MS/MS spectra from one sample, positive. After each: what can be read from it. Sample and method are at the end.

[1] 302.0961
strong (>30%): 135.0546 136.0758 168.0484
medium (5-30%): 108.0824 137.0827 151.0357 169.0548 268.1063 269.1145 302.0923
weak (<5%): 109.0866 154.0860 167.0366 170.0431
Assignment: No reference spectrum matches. No formula scored well. Small ions: 137.0827 C6H9N4+, 136.0758 C8H10NO+. Commonly read as 136.0758 (tyrosine immonium), though other structures fit. Retention 130 s.

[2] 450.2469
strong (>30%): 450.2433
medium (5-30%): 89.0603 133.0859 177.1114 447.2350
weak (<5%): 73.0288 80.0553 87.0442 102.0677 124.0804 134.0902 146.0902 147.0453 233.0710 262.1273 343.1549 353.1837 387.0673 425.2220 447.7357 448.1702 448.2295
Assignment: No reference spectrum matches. No formula scored well. Small ions: 133.0859 C6H13O3+, 89.0603 C4H9O2+, 87.0442 C4H7O2+, 73.0288 C3H5O2+. Commonly read as 133.0859 (polyethylene glycol unit), 89.0603 (polyethylene glycol unit), though other structures fit. Retention 166 s.

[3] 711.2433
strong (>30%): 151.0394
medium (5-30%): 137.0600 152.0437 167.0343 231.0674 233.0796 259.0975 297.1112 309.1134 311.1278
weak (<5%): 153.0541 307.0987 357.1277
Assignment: Fragment formulas: 311.1278 C19H19O4+, 309.1134 C19H17O4+, 259.0975 C15H15O4+, 167.0343 C8H7O4+, 151.0394 C8H7O3+, 137.0600 C8H9O2+. Tentative composition C40H39O12+. Estimated probability 0.82. Retention 197 s.

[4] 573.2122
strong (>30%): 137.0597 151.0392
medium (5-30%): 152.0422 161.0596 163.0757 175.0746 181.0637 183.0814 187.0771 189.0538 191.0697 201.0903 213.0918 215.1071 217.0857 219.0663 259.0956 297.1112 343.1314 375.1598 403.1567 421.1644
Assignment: Tentative composition C33H33O9+. Estimated probability 0.75. Retention 206 s.

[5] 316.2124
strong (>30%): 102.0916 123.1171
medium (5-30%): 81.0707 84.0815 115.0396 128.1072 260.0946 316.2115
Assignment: Ion C16H30NO5+, likely [M+H]+ of C16H29NO5; structure open. Class: Fatty Acyls. Estimated probability 0.90. Retention 137 s.
Possible structures for C16H29NO5 [M+H]+ (probability): COC(=O)CCC(=O)OCCN1C(C)(C)CC(O)CC1(C)C: 11%; CC1(C)CC(OC(=O)CCCC(=O)O)CC(C)(C)N1CCO (in silico): 3%; COC(=O)CCC(=O)OC1CC(C)(C)N(CCO)C(C)(C)C1 (in silico): 3%; other: 83%

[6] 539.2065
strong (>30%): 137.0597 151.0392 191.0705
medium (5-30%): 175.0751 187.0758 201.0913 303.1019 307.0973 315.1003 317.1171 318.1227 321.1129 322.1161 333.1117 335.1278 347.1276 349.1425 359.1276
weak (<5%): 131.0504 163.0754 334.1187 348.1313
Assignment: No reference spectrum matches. Candidate ion formulas, none certain: C25H35N2O9S+ (score 0.26, explains 100%). Retention 218 s.

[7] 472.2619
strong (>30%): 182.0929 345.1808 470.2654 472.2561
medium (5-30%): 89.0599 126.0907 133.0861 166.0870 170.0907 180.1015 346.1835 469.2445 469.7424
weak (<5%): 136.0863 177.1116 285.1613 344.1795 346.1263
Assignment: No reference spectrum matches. No formula scored well. Small ions: 166.0870 C9H12NO2+, 133.0861 C6H13O3+, 89.0599 C4H9O2+. Retention 168 s.

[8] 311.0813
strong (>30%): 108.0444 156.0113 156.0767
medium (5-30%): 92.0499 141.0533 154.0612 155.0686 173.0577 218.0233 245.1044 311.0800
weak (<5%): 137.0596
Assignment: Fragment formulas: 245.1044 C12H13N4O2+, 156.0767 C6H10N3O2+, 156.0113 C6H6NO2S+, 154.0612 C6H8N3O2+, 108.0444 C6H6NO+, 92.0499 C6H6N+. Likely Sulfadimethoxine, COc1cc(NS(=O)(=O)c2ccc(N)cc2)nc(OC)n1 (C12H14N4O4S, [M+H]+). Class: Benzene and substituted derivatives. Estimated probability 0.79. Retention 175 s.
Possible structures for C12H14N4O4S [M+H]+ (probability): Sulfadimethoxine, COc1cc(NS(=O)(=O)c2ccc(N)cc2)nc(OC)n1: 79%; sulphamoprine, COc1cc(OC)nc(NS(=O)(=O)c2ccc(N)cc2)n1: 9%; Sulfadoxine, COc1ncnc(NS(=O)(=O)c2ccc(N)cc2)c1OC: 5%; other: 7%

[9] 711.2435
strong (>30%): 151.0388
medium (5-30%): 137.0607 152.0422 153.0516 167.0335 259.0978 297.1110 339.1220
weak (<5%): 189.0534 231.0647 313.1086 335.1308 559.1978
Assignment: Tentative composition C40H39O12+. A better scan would help confirm this. Estimated probability 0.80. Retention 196 s.

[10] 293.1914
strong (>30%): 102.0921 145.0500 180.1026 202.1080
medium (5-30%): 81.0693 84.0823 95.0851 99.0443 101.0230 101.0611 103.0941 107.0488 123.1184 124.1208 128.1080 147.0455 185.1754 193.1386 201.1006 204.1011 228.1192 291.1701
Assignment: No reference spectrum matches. No formula scored well. Small ions: 102.0921 C5H12NO+, 95.0851 C7H11+. Retention 142 s.

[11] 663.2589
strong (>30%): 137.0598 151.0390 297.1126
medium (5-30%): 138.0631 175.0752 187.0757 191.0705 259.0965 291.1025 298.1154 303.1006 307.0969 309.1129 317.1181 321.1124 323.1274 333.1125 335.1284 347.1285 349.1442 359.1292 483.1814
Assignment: Fragments: 335.1284 C21H19O4+, 297.1126 C18H17O4+, 151.0390 C8H7O3+, 137.0598 C8H9O2+. Tentative composition C40H39O9+. Estimated probability 0.59. Retention 215 s.

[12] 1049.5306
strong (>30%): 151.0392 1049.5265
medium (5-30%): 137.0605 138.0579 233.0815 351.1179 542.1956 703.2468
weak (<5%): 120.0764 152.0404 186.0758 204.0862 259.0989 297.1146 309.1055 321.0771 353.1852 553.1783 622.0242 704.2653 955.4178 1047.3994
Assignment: Ion C52H82NaO20+, likely [M+Na]+ of C52H82O20; structure open. Another ion of the same compound would help confirm this. Estimated probability 0.89. Retention 224 s.

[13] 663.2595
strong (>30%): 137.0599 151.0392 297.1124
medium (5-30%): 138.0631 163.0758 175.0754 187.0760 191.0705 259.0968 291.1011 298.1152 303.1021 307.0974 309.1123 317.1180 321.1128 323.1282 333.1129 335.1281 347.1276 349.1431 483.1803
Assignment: Main product ions: 335.1281 C21H19O4+, 321.1128 C20H17O4+, 297.1124 C18H17O4+, 191.0705 C11H11O3+, 151.0392 C8H7O3+, 137.0599 C8H9O2+. Tentative composition C40H39O9+. Estimated probability 0.59. Retention 217 s.

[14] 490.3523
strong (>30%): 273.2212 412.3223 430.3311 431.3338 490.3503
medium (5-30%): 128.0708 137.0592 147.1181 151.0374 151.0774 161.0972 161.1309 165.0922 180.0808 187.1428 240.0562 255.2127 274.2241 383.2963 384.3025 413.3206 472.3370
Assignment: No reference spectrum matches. No formula scored well. Precursor loses C2H4O2 to 430.3311. Small ions: 128.0708 C6H10NO2+. Retention 205 s.

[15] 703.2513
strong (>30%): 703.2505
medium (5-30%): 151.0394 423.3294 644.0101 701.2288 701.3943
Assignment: Tentative composition C40H40NaO10+. A better scan would help confirm this. Retention 224 s.

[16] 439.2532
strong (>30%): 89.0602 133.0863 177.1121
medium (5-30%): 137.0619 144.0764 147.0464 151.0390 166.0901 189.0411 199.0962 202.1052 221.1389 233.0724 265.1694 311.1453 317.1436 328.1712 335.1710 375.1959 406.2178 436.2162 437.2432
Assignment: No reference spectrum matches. No formula scored well. Small ions: 144.0764 C5H10N3O2+, 133.0863 C6H13O3+, 89.0602 C4H9O2+. Commonly read as 133.0863 (polyethylene glycol unit), 89.0602 (polyethylene glycol unit), though other structures fit. Retention 166 s.

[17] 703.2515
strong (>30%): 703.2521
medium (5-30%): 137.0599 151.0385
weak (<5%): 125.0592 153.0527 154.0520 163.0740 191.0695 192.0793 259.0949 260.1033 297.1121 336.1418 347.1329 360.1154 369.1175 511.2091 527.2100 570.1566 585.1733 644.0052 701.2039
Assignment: Fragment formulas: 153.0527 C6H10NaO3+, 151.0385 C8H7O3+, 137.0599 C8H9O2+. Tentative composition C40H40NaO10+. Estimated probability 0.69. Retention 226 s.

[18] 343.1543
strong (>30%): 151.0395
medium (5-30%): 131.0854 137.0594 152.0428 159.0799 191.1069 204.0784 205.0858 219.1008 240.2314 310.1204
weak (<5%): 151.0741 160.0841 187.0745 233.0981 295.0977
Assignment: Fragments: 205.0858 C12H13O3+, 191.1069 C12H15O2+, 159.0799 C11H11O+, 151.0395 C8H7O3+, 137.0594 C8H9O2+, 131.0854 C10H11+. Ion C20H23O5+, likely [M+H]+ of C20H22O5; structure open. Estimated probability 0.84. Retention 210 s.
Possible structures for C20H22O5 [M+H]+ (probability): COc1cc(C2OC(c3ccc(O)c(OC)c3)C(C)=C2C)ccc1O: 18%; other: 82%

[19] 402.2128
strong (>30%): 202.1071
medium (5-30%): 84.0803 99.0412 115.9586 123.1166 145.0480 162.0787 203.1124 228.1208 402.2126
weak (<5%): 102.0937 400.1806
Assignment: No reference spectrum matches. No formula scored well. Small ions: 123.1166 C9H15+, 84.0803 C5H10N+. Retention 136 s.

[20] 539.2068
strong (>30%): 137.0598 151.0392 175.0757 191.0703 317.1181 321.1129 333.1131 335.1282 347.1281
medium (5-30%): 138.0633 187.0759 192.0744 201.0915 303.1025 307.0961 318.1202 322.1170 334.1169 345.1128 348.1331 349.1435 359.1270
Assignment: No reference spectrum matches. Candidate ion formulas, none certain: C25H35N2O9S+ (score 0.15, explains 96%). Retention 216 s.

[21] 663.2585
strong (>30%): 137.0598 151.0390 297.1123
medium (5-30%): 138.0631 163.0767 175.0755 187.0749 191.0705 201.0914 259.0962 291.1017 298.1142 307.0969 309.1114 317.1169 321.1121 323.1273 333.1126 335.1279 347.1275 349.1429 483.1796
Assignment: Assigned ions: 297.1123 C18H17O4+, 191.0705 C11H11O3+, 151.0390 C8H7O3+, 137.0598 C8H9O2+. Tentative composition C40H39O9+. Estimated probability 0.59. Retention 214 s.

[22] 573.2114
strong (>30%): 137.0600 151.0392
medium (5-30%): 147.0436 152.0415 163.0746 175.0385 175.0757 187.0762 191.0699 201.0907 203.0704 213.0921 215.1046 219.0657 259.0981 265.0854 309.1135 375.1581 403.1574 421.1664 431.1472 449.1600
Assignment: Assigned ions: 309.1135 C19H17O4+, 175.0385 C10H7O3+, 151.0392 C8H7O3+, 137.0600 C8H9O2+. Tentative composition C33H33O9+. Estimated probability 0.75. Retention 201 s.
